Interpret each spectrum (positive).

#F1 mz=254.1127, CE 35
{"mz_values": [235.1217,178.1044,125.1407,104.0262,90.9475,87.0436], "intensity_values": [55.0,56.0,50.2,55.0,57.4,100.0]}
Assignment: C11H16N3O4+; most likely C11H15N3O4 as [M+H]+. No structure assigned. Much of the strong signal is not assigned to this ion. Eluted at 5.1 min.

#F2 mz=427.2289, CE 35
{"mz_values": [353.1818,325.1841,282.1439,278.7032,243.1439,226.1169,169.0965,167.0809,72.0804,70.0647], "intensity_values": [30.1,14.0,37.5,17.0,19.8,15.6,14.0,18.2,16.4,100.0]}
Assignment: Tentative composition C18H31N6O6+. This scan alone may not settle the call. Eluted at 5.1 min.
Peaks:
  70.0647: C4H8N+
  72.0804: C4H10N+
  167.0809: C8H11N2O2+
  169.0965: C8H13N2O2+
  226.1169: C10H16N3O3+
  243.1439: C10H19N4O3+
  282.1439: C13H20N3O4+
  325.1841: C15H25N4O4+

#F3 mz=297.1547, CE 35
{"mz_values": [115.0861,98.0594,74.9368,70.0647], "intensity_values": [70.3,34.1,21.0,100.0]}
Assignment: Tentative composition C13H21N4O4+. Eluted at 5.1 min.
Peaks:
  70.0647: C4H8N+
  98.0594: C5H8NO+
  115.0861: C5H11N2O+

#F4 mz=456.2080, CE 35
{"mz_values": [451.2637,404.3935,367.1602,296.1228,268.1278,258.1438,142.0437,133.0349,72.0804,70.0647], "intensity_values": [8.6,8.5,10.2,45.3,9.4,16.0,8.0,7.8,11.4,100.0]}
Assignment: Likely metal adduct ion. Eluted at 5.1 min.

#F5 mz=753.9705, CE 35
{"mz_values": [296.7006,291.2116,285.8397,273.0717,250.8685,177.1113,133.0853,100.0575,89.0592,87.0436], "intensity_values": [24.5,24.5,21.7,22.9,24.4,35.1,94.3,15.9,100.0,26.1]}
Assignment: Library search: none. No confident formula. Eluted at 5.1 min.

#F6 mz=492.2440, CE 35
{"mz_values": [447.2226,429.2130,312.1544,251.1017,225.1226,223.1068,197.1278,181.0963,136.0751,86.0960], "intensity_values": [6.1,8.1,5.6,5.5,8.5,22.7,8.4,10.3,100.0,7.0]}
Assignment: C23H34N5O7+; most likely C23H33N5O7 as [M+H]+. No structure assigned. Likely class: Polypeptides. Eluted at 5.1 min.
Ranked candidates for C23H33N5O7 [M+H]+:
  CC(C)CC(NC(=O)C1CCC(=O)N1)C(=O)NC(CO)C(=O)NC(Cc1ccc(O)cc1)C(N)=O (in silico) 0.14
  none of these 0.86
Peaks:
  86.0960: C5H12N+
  136.0751: C8H10NO+
  181.0963: C9H13N2O2+
  197.1278: C10H17N2O2+
  223.1068: C11H15N2O3+
  225.1226: C11H17N2O3+
  251.1017: C12H15N2O4+
  312.1544: C14H22N3O5+
  447.2226: C22H31N4O6+ (CH3NO lost)

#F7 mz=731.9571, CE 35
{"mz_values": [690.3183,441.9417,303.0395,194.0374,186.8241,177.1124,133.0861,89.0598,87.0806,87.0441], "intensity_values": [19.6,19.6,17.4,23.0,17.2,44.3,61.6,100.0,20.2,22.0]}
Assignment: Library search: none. No confident formula. The spectrum may be mixed. Eluted at 5.1 min.

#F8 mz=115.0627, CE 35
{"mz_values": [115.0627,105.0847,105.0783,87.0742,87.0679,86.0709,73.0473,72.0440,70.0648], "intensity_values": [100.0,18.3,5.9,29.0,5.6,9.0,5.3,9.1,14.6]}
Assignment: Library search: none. No confident formula. The spectrum may be mixed. Eluted at 5.2 min.

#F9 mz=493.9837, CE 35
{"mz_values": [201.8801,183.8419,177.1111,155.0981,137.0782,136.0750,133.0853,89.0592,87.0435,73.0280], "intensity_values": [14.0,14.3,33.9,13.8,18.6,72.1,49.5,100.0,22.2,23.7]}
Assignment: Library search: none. No confident formula. The spectrum may be mixed. Eluted at 5.2 min.

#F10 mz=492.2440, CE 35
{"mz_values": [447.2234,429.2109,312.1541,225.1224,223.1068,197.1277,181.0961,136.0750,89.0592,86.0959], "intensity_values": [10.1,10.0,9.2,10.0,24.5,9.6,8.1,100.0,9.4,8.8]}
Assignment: C23H34N5O7+; most likely C23H33N5O7 as [M+H]+. No structure assigned. Eluted at 5.2 min.
Ranked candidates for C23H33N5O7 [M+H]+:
  CC(C)CC(NC(=O)C1CCC(=O)N1)C(=O)NC(CO)C(=O)NC(Cc1ccc(O)cc1)C(N)=O (in silico) 0.14
  none of these 0.86
Peaks:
  86.0959: C5H12N+
  89.0592: C4H9O2+
  136.0750: C8H10NO+
  181.0961: C9H13N2O2+
  197.1277: C10H17N2O2+
  223.1068: C11H15N2O3+
  225.1224: C11H17N2O3+
  312.1541: C14H22N3O5+
  429.2109: C22H29N4O5+ (CH5NO2 lost)

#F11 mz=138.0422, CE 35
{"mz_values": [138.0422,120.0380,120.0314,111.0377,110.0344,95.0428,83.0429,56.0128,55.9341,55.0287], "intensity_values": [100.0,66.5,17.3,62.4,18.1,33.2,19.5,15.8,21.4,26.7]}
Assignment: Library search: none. No confident formula. The spectrum may be mixed. Eluted at 5.2 min.

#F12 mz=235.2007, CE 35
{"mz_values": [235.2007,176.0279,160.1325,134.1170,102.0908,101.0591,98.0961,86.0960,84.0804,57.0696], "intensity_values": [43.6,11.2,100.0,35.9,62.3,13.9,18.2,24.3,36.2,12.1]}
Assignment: [M+H]+ of C11H26N2O3; best candidate, uncertain: 1-[2-[bis(2-hydroxypropyl)amino]ethylamino]propan-2-ol, CC(O)CNCCN(CC(C)O)CC(C)O. Eluted at 5.2 min.
Ranked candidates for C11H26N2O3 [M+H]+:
  1-[2-[bis(2-hydroxypropyl)amino]ethylamino]propan-2-ol, CC(O)CNCCN(CC(C)O)CC(C)O 0.59
  none of these 0.41
Peaks:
  57.0696: C4H9+
  84.0804: C5H10N+
  86.0960: C5H12N+
  98.0961: C6H12N+
  101.0591: C5H9O2+
  102.0908: C5H12NO+
  134.1170: C6H16NO2+
  160.1325: C8H18NO2+ (C3H9NO lost)
  235.2007: C11H27N2O3+ (precursor)

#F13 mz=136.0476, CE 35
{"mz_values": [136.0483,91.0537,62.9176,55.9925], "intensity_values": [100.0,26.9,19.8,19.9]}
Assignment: Composition C4H7N3NaO+; not identified further. This ion alone may not settle the call. Eluted at 5.2 min.

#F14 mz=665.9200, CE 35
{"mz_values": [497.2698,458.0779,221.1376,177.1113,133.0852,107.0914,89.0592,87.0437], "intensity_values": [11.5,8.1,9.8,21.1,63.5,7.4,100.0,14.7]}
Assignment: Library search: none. No confident formula. The spectrum may be mixed. Eluted at 5.2 min.

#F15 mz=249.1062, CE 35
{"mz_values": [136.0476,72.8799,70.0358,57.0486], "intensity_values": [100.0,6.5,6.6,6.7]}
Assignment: Tentative composition C8H14N6NaO2+. Eluted at 5.2 min.
Peaks:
  136.0476: C4H7N3NaO+

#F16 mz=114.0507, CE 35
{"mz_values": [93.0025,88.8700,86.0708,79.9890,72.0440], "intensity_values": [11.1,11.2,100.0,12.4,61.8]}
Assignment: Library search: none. No confident formula. The spectrum may be mixed. Eluted at 5.2 min.

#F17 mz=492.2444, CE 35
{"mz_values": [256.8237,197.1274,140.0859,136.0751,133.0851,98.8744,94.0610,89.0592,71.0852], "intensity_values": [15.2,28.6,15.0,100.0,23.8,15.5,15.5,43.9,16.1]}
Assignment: Tentative composition C23H34N5O7+. This scan alone may not settle the call. The spectrum may be mixed. Eluted at 5.3 min.
Peaks:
  71.0852: C5H11+
  89.0592: C4H9O2+
  133.0851: C6H13O3+
  136.0751: C8H10NO+
  197.1274: C10H17N2O2+

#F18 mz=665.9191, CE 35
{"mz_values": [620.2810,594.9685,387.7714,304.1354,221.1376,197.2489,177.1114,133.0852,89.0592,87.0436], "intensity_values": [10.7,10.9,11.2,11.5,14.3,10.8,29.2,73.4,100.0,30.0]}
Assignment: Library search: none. No confident formula. The spectrum may be mixed. Eluted at 5.3 min.

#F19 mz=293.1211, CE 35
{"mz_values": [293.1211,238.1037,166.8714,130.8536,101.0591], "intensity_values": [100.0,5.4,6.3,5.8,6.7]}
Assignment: Tentative composition C11H18N4NaO4+. Eluted at 5.3 min.

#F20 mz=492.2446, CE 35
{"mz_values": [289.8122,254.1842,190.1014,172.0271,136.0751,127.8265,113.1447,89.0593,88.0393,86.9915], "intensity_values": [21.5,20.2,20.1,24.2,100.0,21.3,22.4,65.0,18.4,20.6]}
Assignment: C23H34N5O7+; most likely C23H33N5O7 as [M+H]+. No structure assigned. This scan alone may not settle the call. The spectrum may be mixed. Eluted at 5.3 min.
Ranked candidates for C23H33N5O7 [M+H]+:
  CC(C)CC(NC(=O)C1CCC(=O)N1)C(=O)NC(CO)C(=O)NC(Cc1ccc(O)cc1)C(N)=O (in silico) 0.11
  none of these 0.89
Peaks:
  88.0393: C3H6NO2+
  89.0593: C4H9O2+
  136.0751: C8H10NO+
  254.1842: C13H24N3O2+

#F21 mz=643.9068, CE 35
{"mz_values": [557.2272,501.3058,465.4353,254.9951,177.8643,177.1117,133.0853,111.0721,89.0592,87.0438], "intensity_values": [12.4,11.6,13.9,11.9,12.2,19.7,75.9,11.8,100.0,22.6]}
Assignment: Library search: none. No confident formula. The spectrum may be mixed. Eluted at 5.3 min.

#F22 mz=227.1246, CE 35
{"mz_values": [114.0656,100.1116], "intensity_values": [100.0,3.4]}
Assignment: Composition C8H15N6O2+; not identified further. This scan alone may not settle the call. Eluted at 5.3 min.
Peaks:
  114.0656: C4H8N3O+

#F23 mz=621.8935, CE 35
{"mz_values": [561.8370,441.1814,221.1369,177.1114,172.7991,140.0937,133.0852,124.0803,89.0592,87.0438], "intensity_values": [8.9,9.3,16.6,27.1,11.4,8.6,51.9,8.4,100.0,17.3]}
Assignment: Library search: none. No confident formula. The spectrum may be mixed. Eluted at 5.3 min.

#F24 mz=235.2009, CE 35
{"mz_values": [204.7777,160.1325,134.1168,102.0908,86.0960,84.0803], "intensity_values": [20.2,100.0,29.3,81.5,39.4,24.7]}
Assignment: [M+H]+ of C11H26N2O3; best candidate, uncertain: 1-[2-[bis(2-hydroxypropyl)amino]ethylamino]propan-2-ol, CC(O)CNCCN(CC(C)O)CC(C)O. Eluted at 5.3 min.
Ranked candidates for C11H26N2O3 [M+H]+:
  1-[2-[bis(2-hydroxypropyl)amino]ethylamino]propan-2-ol, CC(O)CNCCN(CC(C)O)CC(C)O 0.59
  none of these 0.41
Peaks:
  84.0803: C5H10N+
  86.0960: C5H12N+
  102.0908: C5H12NO+
  134.1168: C6H16NO2+
  160.1325: C8H18NO2+ (C3H9NO lost)

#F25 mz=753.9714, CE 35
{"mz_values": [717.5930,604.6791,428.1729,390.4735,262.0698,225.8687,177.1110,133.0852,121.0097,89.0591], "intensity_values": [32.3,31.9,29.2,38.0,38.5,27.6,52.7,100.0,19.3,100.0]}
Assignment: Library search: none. No confident formula. The spectrum may be mixed. Eluted at 5.3 min.

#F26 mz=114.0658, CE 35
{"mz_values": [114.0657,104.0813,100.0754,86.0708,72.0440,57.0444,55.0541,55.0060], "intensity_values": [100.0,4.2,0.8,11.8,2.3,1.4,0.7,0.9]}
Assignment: [M+H]+ of C4H7N3O; best candidate, uncertain: Creatinine, CN1CC(=O)NC1=N. Eluted at 5.4 min.
Ranked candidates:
  Creatinine, CN1CC(=O)NC1=N as [M+H]+ 0.51
  Creatine, CN(CC(=O)O)C(=N)N as [M+H-H2O]+ 0.07
  none of these 0.42
Peaks:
  57.0444: C2H5N2+ (C2H3NO lost)
  72.0440: C3H6NO+ (CH2N2 lost)
  86.0708: C3H8N3+ (CO lost)
  114.0657: C4H8N3O+ (precursor)

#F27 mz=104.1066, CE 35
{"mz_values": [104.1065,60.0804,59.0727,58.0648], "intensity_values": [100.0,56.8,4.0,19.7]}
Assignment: Tentatively Choline, C[N+](C)(C)CCO or a related isomer (C5H14NO, [M]+). Likely class: Organonitrogen compounds. Eluted at 5.4 min.
Ranked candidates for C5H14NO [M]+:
  Choline, C[N+](C)(C)CCO 0.47
  none of these 0.53
Peaks:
  58.0648: C3H8N+ (C2H6O lost)
  60.0804: C3H10N+ (C2H4O lost)
  104.1065: C5H14NO+ (precursor)

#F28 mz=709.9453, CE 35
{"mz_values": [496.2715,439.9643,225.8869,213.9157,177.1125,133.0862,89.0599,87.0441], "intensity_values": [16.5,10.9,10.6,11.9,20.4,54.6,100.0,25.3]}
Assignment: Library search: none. No confident formula. The spectrum may be mixed. Eluted at 5.4 min.

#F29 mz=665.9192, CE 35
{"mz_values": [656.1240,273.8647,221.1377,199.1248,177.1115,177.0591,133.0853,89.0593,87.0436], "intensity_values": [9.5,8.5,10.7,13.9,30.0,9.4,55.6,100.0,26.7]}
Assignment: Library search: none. No confident formula. The spectrum may be mixed. Eluted at 5.4 min.

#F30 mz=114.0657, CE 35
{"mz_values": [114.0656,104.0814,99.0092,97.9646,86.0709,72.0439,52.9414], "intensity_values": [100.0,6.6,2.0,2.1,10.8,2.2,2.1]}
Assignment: C4H8N3O+; most likely C4H7N3O as [M+H]+. No structure assigned. This scan alone may not settle the call. Eluted at 5.4 min.
Ranked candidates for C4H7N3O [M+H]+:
  Creatinine, Cn1cc(O)nc1N 0.35
  none of these 0.65
Peaks:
  72.0439: C3H6NO+ (CH2N2 lost)
  86.0709: C3H8N3+ (CO lost)
  114.0656: C4H8N3O+ (precursor)

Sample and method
Sample origin: Homo sapiens
Acquired on: Obitrap ID-X Tribrid
Study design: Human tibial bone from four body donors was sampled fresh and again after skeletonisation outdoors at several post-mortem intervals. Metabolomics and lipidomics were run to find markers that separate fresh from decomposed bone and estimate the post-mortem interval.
Clinical group: deceased body donor
Time: 2-10 days (fresh, pre-placement)
Decomposition stage: Fresh
Material: tibial bone
Method: HILIC, positive ESI, metabolomics
Study: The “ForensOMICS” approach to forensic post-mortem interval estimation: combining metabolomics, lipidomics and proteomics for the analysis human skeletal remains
